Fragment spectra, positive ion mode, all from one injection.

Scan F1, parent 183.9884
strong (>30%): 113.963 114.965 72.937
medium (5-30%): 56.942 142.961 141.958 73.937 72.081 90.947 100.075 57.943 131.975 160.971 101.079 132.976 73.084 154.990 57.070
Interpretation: Reads as inorganic or metal-containing ion. (p = 0.80). tR 379 s.

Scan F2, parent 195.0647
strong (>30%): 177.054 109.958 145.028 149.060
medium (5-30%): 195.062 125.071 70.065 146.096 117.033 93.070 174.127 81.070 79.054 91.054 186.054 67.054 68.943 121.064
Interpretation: Losses from the precursor: H2O to 177.054, CH2O2 to 149.060, C2H2O3 to 121.064. Low-mass fragments fit 125.071 C6H9N2O+, 121.064 C8H9O+, 93.070 C7H9+, 91.054 C7H7+, 81.070 C6H9+, 79.054 C6H7+, 67.054 C5H7+. Possible markers: 91.054 (benzyl or tropylium). tR 198 s.

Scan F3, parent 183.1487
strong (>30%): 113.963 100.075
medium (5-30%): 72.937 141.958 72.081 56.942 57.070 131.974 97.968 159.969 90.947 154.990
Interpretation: Reads as inorganic or metal-containing ion. (p = 0.80). tR 374 s.

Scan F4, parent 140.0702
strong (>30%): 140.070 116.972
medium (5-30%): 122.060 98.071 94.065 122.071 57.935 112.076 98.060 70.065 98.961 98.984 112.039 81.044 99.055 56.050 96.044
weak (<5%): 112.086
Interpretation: The ion is C7H10NO2+. tR 202 s.

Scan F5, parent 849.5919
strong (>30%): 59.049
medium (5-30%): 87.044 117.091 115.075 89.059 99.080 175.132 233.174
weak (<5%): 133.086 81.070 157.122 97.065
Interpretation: Low-mass fragments fit 117.091 C6H13O2+, 115.075 C6H11O2+, 99.080 C6H11O+, 89.059 C4H9O2+, 87.044 C4H7O2+, 59.049 C3H7O+. tR 233 s.

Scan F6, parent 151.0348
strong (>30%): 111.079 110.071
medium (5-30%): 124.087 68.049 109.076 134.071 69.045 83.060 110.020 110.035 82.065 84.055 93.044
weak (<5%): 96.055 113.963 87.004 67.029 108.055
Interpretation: Low-mass fragments fit 84.055 C3H6N3+. tR 253 s.

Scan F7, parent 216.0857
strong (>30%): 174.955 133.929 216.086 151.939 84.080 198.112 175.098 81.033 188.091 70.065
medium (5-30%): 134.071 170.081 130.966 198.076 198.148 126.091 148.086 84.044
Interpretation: Tentative composition C9H14NO5+. This spectrum alone may not be enough to confirm it. tR 239 s.

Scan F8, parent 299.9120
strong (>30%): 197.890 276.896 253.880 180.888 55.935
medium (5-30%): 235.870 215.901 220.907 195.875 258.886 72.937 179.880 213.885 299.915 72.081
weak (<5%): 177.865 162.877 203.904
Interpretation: Reads as inorganic or metal-containing ion. (p = 0.80). tR 383 s.

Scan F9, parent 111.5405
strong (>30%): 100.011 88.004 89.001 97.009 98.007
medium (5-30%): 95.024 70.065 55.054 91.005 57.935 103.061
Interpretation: No annotation. tR 349 s.

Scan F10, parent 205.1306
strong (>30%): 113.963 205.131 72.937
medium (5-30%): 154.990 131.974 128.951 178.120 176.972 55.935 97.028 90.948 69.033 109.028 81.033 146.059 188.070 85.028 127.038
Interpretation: Losses from the precursor: HCN to 178.120. Low-mass fragments fit 81.033 C5H5O+, 69.033 C4H5O+. tR 376 s.

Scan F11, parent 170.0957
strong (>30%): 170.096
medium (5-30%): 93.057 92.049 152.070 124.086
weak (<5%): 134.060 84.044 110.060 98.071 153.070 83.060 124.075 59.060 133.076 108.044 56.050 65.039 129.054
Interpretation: The ion is C12H12N+. A better scan would help confirm this. (p = 0.98). tR 234 s.
Peak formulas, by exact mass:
  56.050 C3H6N+
  65.039 C5H5+
  92.049 C6H6N+ (loss of C6H6)
  93.057 C6H7N+•
  153.070 C12H9+ (loss of NH3)
  170.096 C12H12N+ (precursor)

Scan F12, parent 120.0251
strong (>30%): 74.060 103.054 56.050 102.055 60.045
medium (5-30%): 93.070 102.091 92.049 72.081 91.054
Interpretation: Not annotated. tR 192 s.

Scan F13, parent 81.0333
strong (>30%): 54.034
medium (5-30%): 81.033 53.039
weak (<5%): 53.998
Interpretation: The ion is C5H5O+. Possibly formed in the source. Some main peaks are unassigned, so the spectrum may be mixed. tR 300 s.

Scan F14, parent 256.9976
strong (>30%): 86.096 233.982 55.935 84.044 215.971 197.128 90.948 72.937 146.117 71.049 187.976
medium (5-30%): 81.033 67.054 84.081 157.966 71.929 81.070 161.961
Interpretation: Low-mass fragments fit 81.033 C5H5O+, 71.049 C4H7O+. tR 395 s.

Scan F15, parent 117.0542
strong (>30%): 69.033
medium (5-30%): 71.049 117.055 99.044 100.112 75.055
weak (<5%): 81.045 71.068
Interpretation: Likely formula C5H8O3 ([M+H]+, ion C5H9O3+). (p = 0.87). tR 240 s.
Peak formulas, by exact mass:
  69.033 C4H5O+ (loss of CH4O2)
  71.049 C4H7O+ (loss of CH2O2)
  99.044 C5H7O2+ (loss of H2O)
  117.055 C5H9O3+ (precursor)
Possible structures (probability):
  3,7-dioxabicyclo[4.1.0]heptan-5-ol, OC1COCC2OC12 as [M+H]+ (0.05)
  2,5-Anhydro-xylitol, OCC1OCC(O)C1O as [M+H-H2O]+ (0.04)
  2-(hydroxymethyl)-2,3-dihydrofuran-3-ol, OCC1OC=CC1O as [M+H]+ (0.04)
  2,6-dioxabicyclo[3.2.0]heptan-4-ol, OC1COC2COC12 as [M+H]+ (0.03)
  none of these (0.84)

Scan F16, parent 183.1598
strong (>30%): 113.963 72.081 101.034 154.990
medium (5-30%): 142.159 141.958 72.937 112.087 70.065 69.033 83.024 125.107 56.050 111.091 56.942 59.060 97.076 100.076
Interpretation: Tentative composition C9H19N4+. tR 322 s.

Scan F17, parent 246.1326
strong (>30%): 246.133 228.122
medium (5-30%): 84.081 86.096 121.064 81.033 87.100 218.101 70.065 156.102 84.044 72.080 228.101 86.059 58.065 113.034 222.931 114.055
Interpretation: Tentative composition C11H20NO5+. A better scan would help confirm this. (p = 0.89). tR 402 s.
Peak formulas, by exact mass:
  58.065 C3H8N+
  70.065 C4H8N+
  72.080 C4H10N+
  81.033 C5H5O+
  84.044 C4H6NO+
  84.081 C5H10N+
  86.059 C4H8NO+
  86.096 C5H12N+
  114.055 C5H8NO2+
  121.064 C8H9O+
  156.102 C8H14NO2+ (loss of C3H6O3)
  218.101 C9H16NO5+ (loss of C2H4)
  228.122 C11H18NO4+ (loss of H2O)
  246.133 C11H20NO5+ (precursor)

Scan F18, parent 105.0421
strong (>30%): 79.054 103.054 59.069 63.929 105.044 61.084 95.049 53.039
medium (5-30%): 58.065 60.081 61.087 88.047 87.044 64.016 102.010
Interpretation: The ion is C4H6N2Na+. Another ion of the same compound would help confirm this. tR 367 s.

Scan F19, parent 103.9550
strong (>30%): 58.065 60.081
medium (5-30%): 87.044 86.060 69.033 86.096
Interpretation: Not annotated. tR 363 s.

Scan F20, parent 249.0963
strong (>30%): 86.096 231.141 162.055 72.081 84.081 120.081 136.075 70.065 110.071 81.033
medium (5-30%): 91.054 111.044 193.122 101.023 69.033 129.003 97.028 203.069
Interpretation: Losses from the precursor: C6H12O6 to 69.033. Low-mass fragments fit 136.075 C8H10NO+, 120.081 C8H10N+, 111.044 C6H7O2+, 110.071 C5H8N3+, 101.023 C4H5O3+, 97.028 C5H5O2+, 86.096 C5H12N+, 84.081 C5H10N+, 81.033 C5H5O+, 72.081 C4H10N+, 70.065 C4H8N+, 69.033 C4H5O+. Possible markers: 136.075 (tyrosine immonium), 120.081 (phenylalanine immonium), 110.071 (histidine immonium). tR 118 s.

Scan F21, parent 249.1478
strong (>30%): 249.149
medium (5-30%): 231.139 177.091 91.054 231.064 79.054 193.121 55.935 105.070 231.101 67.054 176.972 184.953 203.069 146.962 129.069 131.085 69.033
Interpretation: The ion is C15H21O3+. (p = 0.99). tR 395 s.
Peak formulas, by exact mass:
  67.054 C5H7+
  69.033 C4H5O+
  79.054 C6H7+
  91.054 C7H7+
  105.070 C8H9+
  129.069 C10H9+
  131.085 C10H11+
  177.091 C11H13O2+ (loss of C4H8O)
  193.121 C12H17O2+ (loss of C3H4O)
  249.149 C15H21O3+ (precursor)

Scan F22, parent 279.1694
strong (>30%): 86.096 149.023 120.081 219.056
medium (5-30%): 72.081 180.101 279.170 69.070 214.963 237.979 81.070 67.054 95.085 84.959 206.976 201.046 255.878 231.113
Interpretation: Tentative composition C15H23N2O3+. This spectrum alone may not be enough to confirm it. (p = 0.72). tR 393 s.
Peak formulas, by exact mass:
  67.054 C5H7+
  69.070 C5H9+
  72.081 C4H10N+
  81.070 C6H9+
  86.096 C5H12N+
  95.085 C7H11+
  120.081 C8H10N+
  149.023 C8H5O3+
  180.101 C10H14NO2+ (loss of C5H9NO)
  231.113 C13H15N2O2+ (loss of C2H8O)
  279.170 C15H23N2O3+ (precursor)
Possible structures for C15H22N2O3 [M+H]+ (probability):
  H-Ile-Phe, CCC(C)C(N)C(=O)NC(Cc1ccccc1)C(=O)O (0.13)
  H-Leu-Phe-OH, CC(C)CC(N)C(=O)NC(Cc1ccccc1)C(=O)O (0.03)
  none of these (0.84)

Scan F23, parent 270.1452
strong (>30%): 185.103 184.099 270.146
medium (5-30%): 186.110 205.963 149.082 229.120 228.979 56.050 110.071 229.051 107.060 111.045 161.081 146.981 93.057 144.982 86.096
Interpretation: Low-mass fragments fit 161.081 C7H13O4+, 149.082 C7H9N4+, 110.071 C5H8N3+, 107.060 C6H7N2+, 86.096 C5H12N+, 56.050 C3H6N+. tR 286 s.

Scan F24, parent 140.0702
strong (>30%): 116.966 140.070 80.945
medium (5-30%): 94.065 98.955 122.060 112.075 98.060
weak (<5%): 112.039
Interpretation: The ion is C7H10NO2+. tR 113 s.

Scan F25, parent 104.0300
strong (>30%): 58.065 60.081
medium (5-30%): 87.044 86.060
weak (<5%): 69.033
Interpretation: Not annotated. tR 362 s.

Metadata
Source: Mus musculus
Acquired on: Q Exactive
Preparation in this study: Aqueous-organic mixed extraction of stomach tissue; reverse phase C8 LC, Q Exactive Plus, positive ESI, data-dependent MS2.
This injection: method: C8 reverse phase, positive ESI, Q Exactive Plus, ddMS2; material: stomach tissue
Title: Mice GIMap Stomach Positive
Accession: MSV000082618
